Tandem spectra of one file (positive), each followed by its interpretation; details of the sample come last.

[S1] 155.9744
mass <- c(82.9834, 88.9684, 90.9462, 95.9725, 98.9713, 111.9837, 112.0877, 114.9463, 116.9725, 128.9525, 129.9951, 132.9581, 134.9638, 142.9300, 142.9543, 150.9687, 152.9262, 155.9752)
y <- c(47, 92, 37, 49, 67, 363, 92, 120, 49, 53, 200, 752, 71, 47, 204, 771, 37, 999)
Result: Likely inorganic or metal-containing ion. (p = 0.80). Retention time: 75 s.

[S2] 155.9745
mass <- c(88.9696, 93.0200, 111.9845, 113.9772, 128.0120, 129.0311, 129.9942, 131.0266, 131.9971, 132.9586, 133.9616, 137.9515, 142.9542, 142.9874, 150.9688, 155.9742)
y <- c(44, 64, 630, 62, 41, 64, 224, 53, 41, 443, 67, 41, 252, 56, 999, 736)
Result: Likely inorganic or metal-containing ion. (p = 0.80). Retention time: 76 s.

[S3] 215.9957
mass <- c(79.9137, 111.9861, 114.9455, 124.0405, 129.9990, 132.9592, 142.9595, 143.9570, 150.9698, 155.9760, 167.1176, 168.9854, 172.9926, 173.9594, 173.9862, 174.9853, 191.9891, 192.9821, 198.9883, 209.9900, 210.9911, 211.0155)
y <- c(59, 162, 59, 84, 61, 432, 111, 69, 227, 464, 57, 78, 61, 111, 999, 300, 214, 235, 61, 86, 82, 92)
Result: Likely inorganic or metal-containing ion. (p = 0.80). Retention time: 76 s.

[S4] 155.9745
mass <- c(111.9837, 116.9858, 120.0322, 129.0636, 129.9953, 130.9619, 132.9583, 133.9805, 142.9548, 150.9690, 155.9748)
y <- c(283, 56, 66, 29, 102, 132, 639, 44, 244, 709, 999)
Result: Likely inorganic or metal-containing ion. (p = 0.80). Retention time: 77 s.

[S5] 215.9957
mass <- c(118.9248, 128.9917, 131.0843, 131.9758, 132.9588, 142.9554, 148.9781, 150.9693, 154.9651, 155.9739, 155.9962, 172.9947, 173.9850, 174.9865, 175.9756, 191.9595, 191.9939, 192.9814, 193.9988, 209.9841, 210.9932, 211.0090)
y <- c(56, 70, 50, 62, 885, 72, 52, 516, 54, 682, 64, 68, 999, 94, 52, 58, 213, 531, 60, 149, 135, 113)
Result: Likely inorganic or metal-containing ion. (p = 0.80). Retention time: 77 s.

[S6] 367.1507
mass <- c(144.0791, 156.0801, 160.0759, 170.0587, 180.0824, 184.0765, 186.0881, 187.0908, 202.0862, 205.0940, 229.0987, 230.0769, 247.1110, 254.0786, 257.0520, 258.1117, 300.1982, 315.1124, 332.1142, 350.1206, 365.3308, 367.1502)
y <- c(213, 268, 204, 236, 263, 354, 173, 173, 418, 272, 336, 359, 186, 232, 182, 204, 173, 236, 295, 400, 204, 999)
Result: Possibly a dimer of the ion at 184.0765. Mass differences fit H2O + NH3 to 332.1142. Small ions: 156.0801 C11H10N+. Retention time: 77 s.

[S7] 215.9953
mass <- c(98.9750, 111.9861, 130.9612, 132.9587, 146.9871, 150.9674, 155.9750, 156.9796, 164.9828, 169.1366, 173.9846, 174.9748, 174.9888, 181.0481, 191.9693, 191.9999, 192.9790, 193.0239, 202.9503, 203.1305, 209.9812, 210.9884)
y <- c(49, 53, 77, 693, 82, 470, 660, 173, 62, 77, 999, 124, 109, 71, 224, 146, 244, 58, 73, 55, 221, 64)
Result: Likely inorganic or metal-containing ion. (p = 0.80). Retention time: 78 s.

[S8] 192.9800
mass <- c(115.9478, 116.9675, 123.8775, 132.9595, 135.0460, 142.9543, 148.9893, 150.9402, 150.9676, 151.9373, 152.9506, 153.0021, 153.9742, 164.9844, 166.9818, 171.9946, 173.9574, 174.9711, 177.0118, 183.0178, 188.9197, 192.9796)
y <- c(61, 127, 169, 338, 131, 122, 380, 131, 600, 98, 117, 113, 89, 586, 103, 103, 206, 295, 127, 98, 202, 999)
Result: Mass differences fit CO to 164.9844, CO2 to 148.9893, C2H4O2 to 132.9595. Retention time: 82 s.

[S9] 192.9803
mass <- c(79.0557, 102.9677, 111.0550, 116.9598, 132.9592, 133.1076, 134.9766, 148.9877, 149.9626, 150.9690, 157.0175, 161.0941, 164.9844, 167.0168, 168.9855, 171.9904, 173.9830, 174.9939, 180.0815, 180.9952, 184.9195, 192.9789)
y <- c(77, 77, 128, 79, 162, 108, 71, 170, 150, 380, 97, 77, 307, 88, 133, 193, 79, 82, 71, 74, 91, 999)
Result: Mass differences fit CO to 164.9844, C2H2O to 150.9690, C2H4O2 to 132.9592. Retention time: 83 s.

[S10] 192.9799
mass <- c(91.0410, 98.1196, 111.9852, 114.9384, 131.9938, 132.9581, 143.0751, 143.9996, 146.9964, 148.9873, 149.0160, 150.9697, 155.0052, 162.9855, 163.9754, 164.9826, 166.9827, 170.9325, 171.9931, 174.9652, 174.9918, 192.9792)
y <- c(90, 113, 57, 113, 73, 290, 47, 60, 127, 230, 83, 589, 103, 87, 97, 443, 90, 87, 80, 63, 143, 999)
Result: Mass differences fit C2H2O to 150.9697, C2H4O2 to 132.9581. Retention time: 85 s.

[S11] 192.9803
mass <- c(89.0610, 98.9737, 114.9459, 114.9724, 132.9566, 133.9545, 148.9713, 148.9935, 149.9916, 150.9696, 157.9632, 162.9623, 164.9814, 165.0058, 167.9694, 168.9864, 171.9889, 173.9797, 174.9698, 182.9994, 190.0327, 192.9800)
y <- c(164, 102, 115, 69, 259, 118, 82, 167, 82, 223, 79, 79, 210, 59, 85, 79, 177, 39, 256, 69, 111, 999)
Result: Ion formula probably C7H7Cl2O2+. Possibly formed in the source. Retention time: 86 s.

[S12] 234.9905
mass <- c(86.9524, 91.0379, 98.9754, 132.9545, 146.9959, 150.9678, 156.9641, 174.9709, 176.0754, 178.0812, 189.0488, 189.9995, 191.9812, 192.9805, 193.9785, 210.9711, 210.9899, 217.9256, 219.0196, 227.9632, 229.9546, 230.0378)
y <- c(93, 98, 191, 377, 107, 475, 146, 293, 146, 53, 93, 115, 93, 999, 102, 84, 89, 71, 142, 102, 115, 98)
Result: Ion formula probably C9H9Cl2O3+. This scan alone may not settle the call. Much of the strong signal is not assigned to this ion. Retention time: 90 s.

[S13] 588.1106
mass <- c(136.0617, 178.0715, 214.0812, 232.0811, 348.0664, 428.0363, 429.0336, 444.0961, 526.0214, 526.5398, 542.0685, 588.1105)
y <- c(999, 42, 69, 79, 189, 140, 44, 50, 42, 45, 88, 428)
assignment <- c(NA, NA, "C8H12N3O4+", NA, NA, NA, NA, NA, NA, NA, "C15H22N5O13P2+ (loss of C2H6O)", "C17H28N5O14P2+ (precursor)")
Result: Likely CCOC1OC(COP(=O)(O)OP(=O)(O)OCC2OC(n3cnc4c(N)ncnc43)C(O)C2O)C(O)C1O or a close isomer (C17H27N5O14P2, [M+H]+). Likely class: Purine nucleotides. (p = 0.71). Retention time: 91 s.
Possible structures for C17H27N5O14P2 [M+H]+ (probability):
  CCOC1OC(COP(=O)(O)OP(=O)(O)OCC2OC(n3cnc4c(N)ncnc43)C(O)C2O)C(O)C1O, p=71%
  something else, p=29%

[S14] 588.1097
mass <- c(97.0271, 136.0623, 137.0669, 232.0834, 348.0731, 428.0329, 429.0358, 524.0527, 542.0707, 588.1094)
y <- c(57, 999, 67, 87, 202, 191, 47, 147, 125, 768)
assignment <- c(NA, NA, NA, NA, NA, NA, NA, "C15H20N5O12P2+ (loss of C2H8O2)", NA, "C17H28N5O14P2+ (precursor)")
Result: [M+H]+ of C17H27N5O14P2; a weak lead is CCOC1OC(COP(=O)(O)OP(=O)(O)OCC2OC(n3cnc4c(N)ncnc43)C(O)C2O)C(O)C1O or something close to it. Likely class: Purine nucleotides. (p = 0.67). Retention time: 92 s.
Possible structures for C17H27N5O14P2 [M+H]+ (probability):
  CCOC1OC(COP(=O)(O)OP(=O)(O)OCC2OC(n3cnc4c(N)ncnc43)C(O)C2O)C(O)C1O, p=67%
  something else, p=33%

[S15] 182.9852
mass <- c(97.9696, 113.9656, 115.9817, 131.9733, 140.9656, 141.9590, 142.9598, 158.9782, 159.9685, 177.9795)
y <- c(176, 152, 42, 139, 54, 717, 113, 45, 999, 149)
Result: Likely inorganic or metal-containing ion. (p = 0.80). Retention time: 93 s.

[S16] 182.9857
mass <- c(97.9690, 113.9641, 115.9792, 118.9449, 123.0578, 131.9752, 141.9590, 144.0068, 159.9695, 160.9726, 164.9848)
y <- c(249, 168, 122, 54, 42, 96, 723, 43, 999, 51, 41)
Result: Likely inorganic or metal-containing ion. (p = 0.80). Retention time: 95 s.

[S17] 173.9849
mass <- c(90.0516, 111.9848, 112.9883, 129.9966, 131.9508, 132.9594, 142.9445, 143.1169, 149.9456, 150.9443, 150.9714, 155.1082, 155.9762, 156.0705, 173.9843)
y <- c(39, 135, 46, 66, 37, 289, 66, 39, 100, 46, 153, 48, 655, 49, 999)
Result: Likely inorganic or metal-containing ion. (p = 0.80). Retention time: 96 s.

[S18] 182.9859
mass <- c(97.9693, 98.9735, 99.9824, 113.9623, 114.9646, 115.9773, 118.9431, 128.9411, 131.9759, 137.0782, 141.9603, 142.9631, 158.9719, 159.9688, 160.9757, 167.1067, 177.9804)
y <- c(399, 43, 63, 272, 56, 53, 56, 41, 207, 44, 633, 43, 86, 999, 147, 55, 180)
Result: Likely inorganic or metal-containing ion. (p = 0.80). Retention time: 96 s.

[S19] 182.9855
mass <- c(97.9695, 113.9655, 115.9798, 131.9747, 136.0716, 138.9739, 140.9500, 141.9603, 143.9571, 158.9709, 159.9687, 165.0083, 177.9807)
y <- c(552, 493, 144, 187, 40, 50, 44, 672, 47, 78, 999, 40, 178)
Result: Likely inorganic or metal-containing ion. (p = 0.80). Retention time: 97 s.

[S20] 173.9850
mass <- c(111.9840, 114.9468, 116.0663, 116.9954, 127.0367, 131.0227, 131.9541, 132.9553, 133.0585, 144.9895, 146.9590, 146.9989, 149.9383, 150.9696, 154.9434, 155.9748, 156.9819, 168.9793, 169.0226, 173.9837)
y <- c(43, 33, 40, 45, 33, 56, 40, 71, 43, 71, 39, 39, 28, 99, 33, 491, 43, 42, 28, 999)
assignment <- c("C4H2NOS+ (loss of CH2O3)", NA, NA, NA, NA, NA, NA, NA, NA, NA, NA, NA, NA, NA, NA, NA, NA, NA, NA, "C5H4NO4S+ (precursor)")
Result: Ion C5H4NO4S+, likely [M+H]+ of C5H3NO4S; structure open. (p = 0.80). Retention time: 98 s.

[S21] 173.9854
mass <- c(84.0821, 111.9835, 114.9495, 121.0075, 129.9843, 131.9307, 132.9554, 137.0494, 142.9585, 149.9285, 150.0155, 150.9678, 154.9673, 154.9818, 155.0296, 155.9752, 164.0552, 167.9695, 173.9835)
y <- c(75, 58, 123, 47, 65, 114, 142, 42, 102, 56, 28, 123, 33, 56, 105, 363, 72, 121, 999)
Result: Ion formula probably C5H4NO4S+. Retention time: 99 s.

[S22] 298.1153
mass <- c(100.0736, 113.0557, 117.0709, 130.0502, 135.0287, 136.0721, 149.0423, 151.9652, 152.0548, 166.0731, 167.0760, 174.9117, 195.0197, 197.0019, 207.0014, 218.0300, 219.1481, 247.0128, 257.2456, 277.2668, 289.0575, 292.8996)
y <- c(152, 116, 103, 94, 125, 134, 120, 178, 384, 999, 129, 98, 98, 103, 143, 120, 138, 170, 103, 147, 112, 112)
assignment <- c(NA, NA, NA, "C5H8NO3+", NA, NA, NA, NA, "C4H10NO5+", "C8H10N2O2+•", NA, NA, NA, NA, NA, NA, NA, NA, NA, NA, NA, NA)
Result: Ion formula probably C11H16N5O5+. Likely class: Purine nucleosides. (p = 0.86). Retention time: 100 s.

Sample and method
Source: Mus musculus
Acquired on: maXis
Health: autism spectrum disorder model
Dataset: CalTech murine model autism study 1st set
